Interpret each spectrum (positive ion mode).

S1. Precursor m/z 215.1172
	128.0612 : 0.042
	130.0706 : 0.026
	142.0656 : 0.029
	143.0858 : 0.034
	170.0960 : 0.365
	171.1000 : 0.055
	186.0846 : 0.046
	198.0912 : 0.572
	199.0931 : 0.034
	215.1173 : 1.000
Ranked ion formulas (unconfirmed): C13H15N2O+ (45% of fragment height). If right, neutral C13H14N2O, [M+H]+. If C13H15N2O+: fragment formulas: 198.0912 C13H12NO+, 170.0960 C12H12N+. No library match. Elutes at 194 s.

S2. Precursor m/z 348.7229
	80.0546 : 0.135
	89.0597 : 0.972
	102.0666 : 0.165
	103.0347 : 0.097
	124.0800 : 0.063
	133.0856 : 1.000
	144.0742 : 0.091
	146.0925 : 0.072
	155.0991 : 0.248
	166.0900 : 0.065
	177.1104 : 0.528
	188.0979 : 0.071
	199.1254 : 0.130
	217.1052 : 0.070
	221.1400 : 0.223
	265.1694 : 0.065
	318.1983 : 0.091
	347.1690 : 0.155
By mass alone: 133.0856 C6H13O3+, 89.0597 C4H9O2+. Often a marker: 133.0856 (polyethylene glycol unit), 89.0597 (polyethylene glycol unit); isomers are possible. No formula scored well. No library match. Elutes at 195 s.

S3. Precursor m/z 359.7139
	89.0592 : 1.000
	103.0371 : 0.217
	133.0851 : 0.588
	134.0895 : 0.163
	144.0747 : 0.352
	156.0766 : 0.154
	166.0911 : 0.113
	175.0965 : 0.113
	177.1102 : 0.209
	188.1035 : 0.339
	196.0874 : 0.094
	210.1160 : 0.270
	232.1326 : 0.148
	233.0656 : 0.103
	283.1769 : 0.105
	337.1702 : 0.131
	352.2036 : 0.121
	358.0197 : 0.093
By mass alone: 144.0747 C5H10N3O2+, 103.0371 C4H7O3+, 89.0592 C4H9O2+. Often a marker: 89.0592 (polyethylene glycol unit); isomers are possible. No formula scored well. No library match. Elutes at 196 s.

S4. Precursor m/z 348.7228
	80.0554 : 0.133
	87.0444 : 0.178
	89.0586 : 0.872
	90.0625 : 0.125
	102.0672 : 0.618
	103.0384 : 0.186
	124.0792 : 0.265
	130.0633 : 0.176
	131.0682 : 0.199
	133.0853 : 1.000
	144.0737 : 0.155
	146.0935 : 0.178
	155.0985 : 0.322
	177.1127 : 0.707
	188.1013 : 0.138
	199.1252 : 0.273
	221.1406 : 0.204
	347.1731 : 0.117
By mass alone: 103.0384 C4H7O3+, 89.0586 C4H9O2+, 87.0444 C4H7O2+. Often a marker: 89.0586 (polyethylene glycol unit); isomers are possible. No formula scored well. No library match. Elutes at 196 s.

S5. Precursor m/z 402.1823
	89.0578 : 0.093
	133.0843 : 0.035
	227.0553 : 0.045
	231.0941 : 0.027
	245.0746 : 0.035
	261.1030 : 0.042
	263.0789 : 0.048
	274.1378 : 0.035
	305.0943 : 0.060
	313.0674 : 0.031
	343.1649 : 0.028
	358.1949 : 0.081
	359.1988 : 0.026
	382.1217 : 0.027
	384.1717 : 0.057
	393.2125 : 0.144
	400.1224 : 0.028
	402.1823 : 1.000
Ion formula probably C21H25FN3O4+. Class: Quinolines and derivatives. Elutes at 197 s.
Peaks:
- 227.0553: C13H9NO3+•
- 245.0746: C18H10F+
- 261.1030: C14H14FN2O2+
- 263.0789: C13H12FN2O3+
- 305.0943: C20H14FO2+ loss of CH11N3O2
- 343.1649: C19H23N2O4+ loss of C2H2FN
- 384.1717: C21H23FN3O3+ loss of H2O
- 402.1823: precursor

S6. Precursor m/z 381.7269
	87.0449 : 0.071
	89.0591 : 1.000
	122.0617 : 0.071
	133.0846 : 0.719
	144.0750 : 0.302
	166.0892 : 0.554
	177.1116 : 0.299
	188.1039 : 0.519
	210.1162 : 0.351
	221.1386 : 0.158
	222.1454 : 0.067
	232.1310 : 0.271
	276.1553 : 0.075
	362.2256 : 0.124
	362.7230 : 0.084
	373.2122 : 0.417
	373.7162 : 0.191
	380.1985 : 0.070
By mass alone: 144.0750 C5H10N3O2+, 89.0591 C4H9O2+. Often a marker: 89.0591 (polyethylene glycol unit); isomers are possible. No formula scored well. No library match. Elutes at 198 s.

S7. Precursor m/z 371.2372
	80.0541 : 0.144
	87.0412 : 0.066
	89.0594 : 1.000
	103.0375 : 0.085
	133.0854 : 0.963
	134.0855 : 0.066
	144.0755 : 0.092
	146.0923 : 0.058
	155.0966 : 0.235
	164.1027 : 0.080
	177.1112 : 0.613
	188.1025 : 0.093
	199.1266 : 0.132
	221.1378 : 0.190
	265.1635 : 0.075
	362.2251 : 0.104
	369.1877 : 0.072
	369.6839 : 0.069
By mass alone: 103.0375 C4H7O3+, 89.0594 C4H9O2+. Often a marker: 89.0594 (polyethylene glycol unit); isomers are possible. No formula scored well. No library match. Elutes at 199 s.

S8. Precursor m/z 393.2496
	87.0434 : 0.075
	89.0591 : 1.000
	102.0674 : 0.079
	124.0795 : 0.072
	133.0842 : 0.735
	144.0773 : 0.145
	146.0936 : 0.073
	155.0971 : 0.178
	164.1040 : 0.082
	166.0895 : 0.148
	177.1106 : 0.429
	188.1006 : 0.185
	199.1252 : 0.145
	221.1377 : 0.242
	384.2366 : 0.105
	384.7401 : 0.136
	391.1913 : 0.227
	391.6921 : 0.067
By mass alone: 89.0591 C4H9O2+, 87.0434 C4H7O2+. Often a marker: 89.0591 (polyethylene glycol unit); isomers are possible. No formula scored well. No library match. Elutes at 200 s.

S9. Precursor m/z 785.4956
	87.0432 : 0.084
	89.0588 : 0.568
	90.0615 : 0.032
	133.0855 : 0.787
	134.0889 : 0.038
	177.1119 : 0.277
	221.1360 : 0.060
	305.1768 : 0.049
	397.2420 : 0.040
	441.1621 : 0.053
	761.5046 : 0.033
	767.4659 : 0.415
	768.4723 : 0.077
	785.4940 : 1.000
[M+NH4]+ of C34H70O18; best candidate, uncertain: HO-PEG17-OH, OCCOCCOCCOCCOCCOCCOCCOCCOCCOCCOCCOCCOCCOCCOCCOCCOCCO. What was isolated is the M+1 isotope of that ion. Elutes at 201 s.

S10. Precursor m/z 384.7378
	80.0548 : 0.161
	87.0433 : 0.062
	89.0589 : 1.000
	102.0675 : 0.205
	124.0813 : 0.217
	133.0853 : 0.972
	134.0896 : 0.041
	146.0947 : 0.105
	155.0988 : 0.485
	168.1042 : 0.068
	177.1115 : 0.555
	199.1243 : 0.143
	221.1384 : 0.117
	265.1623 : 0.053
By mass alone: 89.0589 C4H9O2+, 87.0433 C4H7O2+. Often a marker: 89.0589 (polyethylene glycol unit); isomers are possible. No formula scored well. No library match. Elutes at 201 s.

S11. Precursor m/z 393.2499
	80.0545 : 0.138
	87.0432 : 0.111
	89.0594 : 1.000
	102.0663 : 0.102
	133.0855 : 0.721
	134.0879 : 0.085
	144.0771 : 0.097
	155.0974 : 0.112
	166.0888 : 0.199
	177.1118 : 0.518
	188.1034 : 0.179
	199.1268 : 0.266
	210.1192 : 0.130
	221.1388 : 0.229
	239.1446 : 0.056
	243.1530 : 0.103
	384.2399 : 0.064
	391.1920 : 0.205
By mass alone: 89.0594 C4H9O2+, 87.0432 C4H7O2+. Often a marker: 89.0594 (polyethylene glycol unit); isomers are possible. No formula scored well. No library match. Elutes at 201 s.

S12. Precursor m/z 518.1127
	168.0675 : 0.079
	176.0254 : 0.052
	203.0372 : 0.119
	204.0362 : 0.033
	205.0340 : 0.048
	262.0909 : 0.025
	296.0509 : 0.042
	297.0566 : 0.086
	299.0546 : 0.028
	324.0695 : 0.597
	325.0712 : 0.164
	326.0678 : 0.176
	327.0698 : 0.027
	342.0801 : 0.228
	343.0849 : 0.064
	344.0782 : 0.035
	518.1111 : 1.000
The ion is C24H22ClFN3O7+. Elutes at 202 s.

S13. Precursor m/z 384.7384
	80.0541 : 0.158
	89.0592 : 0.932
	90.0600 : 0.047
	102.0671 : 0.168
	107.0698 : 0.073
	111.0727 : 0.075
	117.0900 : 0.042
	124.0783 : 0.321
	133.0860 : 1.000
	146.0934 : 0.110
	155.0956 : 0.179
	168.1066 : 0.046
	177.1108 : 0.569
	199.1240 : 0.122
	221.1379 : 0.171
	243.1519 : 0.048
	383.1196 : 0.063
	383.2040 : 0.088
By mass alone: 107.0698 C4H11O3+, 89.0592 C4H9O2+. Often a marker: 89.0592 (polyethylene glycol unit); isomers are possible. No formula scored well. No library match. Elutes at 202 s.

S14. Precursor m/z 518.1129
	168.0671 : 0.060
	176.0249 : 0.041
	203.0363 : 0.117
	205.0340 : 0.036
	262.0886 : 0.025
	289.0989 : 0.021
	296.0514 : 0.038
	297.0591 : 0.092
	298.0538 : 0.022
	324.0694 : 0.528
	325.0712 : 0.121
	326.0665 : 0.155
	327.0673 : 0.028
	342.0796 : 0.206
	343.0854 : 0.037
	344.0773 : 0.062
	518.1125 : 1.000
The ion is C24H22ClFN3O7+. Class: Benzodiazepines. Elutes at 203 s.
Peaks:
- 205.0340: C7H9O7+
- 342.0796: C18H14ClFN3O+
- 518.1125: precursor

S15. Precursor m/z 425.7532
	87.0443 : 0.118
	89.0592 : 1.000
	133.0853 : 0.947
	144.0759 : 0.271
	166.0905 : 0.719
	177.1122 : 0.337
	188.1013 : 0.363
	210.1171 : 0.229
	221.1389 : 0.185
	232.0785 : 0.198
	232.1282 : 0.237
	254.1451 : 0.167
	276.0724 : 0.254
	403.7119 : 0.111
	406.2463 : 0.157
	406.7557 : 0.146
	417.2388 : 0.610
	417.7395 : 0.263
By mass alone: 89.0592 C4H9O2+, 87.0443 C4H7O2+. Often a marker: 89.0592 (polyethylene glycol unit); isomers are possible. No formula scored well. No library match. Elutes at 204 s.

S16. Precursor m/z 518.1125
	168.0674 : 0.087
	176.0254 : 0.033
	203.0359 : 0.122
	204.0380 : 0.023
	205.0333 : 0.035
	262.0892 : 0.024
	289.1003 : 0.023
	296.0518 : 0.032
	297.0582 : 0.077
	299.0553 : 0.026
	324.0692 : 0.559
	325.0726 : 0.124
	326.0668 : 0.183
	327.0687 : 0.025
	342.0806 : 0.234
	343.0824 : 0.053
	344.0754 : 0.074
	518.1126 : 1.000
The ion is C24H22ClFN3O7+. Class: Benzodiazepines. Elutes at 205 s.
Peaks:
- 168.0674: C5H12ClFN3+
- 205.0333: C7H9O7+
- 262.0892: C10H16NO7+
- 297.0582: C17H11ClFN2+
- 342.0806: C14H17ClN3O5+
- 518.1126: precursor

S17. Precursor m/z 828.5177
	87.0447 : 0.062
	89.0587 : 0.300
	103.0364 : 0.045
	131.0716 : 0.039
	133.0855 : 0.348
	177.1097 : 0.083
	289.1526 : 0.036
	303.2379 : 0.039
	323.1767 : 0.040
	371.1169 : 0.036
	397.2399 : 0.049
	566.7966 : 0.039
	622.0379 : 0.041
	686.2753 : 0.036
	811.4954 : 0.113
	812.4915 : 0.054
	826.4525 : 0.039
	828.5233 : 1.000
By mass alone: 133.0855 C6H13O3+, 89.0587 C4H9O2+. Often a marker: 133.0855 (polyethylene glycol unit), 89.0587 (polyethylene glycol unit); isomers are possible. No formula scored well. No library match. Elutes at 205 s.

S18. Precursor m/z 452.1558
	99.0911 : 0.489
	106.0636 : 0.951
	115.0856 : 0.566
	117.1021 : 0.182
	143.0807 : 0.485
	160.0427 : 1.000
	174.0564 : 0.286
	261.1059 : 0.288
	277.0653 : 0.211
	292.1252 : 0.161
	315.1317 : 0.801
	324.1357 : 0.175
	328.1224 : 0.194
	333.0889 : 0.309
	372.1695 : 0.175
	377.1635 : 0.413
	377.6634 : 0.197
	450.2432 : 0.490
By mass alone: 117.1021 C5H13N2O+, 115.0856 C5H11N2O+, 99.0911 C5H11N2+. No formula scored well. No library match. Elutes at 206 s.

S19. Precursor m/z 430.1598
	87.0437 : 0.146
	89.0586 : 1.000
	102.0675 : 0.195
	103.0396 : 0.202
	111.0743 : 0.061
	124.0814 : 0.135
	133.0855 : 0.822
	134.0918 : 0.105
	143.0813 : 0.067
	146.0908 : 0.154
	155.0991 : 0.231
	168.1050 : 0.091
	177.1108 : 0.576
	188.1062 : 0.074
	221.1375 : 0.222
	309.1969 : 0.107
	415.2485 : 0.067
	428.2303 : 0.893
By mass alone: 133.0855 C6H13O3+, 89.0586 C4H9O2+, 87.0437 C4H7O2+. Often a marker: 133.0855 (polyethylene glycol unit), 89.0586 (polyethylene glycol unit); isomers are possible. No formula scored well. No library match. Elutes at 206 s.

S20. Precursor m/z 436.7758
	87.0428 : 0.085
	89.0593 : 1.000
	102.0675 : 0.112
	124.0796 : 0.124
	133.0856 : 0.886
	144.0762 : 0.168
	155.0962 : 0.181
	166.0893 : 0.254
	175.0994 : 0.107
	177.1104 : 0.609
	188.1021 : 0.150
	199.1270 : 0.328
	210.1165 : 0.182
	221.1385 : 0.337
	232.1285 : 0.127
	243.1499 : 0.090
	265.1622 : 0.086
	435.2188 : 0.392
By mass alone: 133.0856 C6H13O3+, 89.0593 C4H9O2+, 87.0428 C4H7O2+. Often a marker: 133.0856 (polyethylene glycol unit), 89.0593 (polyethylene glycol unit); isomers are possible. No formula scored well. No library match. Elutes at 207 s.

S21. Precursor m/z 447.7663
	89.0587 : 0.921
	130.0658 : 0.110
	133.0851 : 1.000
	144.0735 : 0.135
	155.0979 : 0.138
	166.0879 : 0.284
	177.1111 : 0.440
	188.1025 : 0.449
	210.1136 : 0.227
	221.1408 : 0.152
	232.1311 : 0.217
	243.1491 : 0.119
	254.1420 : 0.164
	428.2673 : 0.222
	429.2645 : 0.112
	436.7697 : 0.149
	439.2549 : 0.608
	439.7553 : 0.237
By mass alone: 89.0587 C4H9O2+. Often a marker: 89.0587 (polyethylene glycol unit); isomers are possible. No formula scored well. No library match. Elutes at 207 s.

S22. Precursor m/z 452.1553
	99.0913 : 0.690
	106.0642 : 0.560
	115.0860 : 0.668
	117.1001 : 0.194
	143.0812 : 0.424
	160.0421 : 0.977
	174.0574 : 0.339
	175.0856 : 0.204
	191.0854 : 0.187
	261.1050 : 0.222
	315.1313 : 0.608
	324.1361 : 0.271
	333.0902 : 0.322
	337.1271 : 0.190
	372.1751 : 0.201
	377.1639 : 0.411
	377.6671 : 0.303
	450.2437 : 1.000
By mass alone: 115.0860 C5H11N2O+, 106.0642 C7H8N+, 99.0913 C5H11N2+. No formula scored well. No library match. Elutes at 207 s.

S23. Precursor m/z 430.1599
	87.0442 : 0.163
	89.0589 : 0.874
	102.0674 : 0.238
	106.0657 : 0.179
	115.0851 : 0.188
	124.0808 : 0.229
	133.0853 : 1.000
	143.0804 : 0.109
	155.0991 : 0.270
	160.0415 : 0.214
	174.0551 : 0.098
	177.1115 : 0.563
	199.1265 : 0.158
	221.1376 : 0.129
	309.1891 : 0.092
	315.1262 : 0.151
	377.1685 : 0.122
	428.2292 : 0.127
By mass alone: 115.0851 C5H11N2O+, 89.0589 C4H9O2+, 87.0442 C4H7O2+. Often a marker: 89.0589 (polyethylene glycol unit); isomers are possible. No formula scored well. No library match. Elutes at 208 s.

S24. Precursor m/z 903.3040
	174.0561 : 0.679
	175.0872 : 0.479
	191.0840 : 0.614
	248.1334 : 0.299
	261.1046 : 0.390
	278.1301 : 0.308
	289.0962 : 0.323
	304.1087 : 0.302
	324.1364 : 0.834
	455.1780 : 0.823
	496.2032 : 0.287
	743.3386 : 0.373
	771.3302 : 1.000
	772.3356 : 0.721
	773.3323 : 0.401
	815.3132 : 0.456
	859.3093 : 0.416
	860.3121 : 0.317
Neutral losses: CO2 to 859.3093. No formula scored well. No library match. Elutes at 208 s.

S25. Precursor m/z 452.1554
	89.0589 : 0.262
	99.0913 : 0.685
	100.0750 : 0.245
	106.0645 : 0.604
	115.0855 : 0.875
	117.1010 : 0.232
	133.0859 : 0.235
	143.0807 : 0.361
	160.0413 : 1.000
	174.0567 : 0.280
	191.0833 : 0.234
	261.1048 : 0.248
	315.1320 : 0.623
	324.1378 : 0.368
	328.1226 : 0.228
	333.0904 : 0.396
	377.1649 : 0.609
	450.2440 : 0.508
By mass alone: 117.1010 C5H13N2O+, 115.0855 C5H11N2O+, 106.0645 C7H8N+, 99.0913 C5H11N2+, 89.0589 C4H9O2+. Often a marker: 89.0589 (polyethylene glycol unit); isomers are possible. No formula scored well. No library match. Elutes at 208 s.

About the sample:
Organism: Homo sapiens
Acquired on: maXis
Study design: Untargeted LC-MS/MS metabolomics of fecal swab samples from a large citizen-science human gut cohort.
Material: feces
Extract: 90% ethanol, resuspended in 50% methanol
Data set: AmericanGut3K dataset
Tags: Fecal
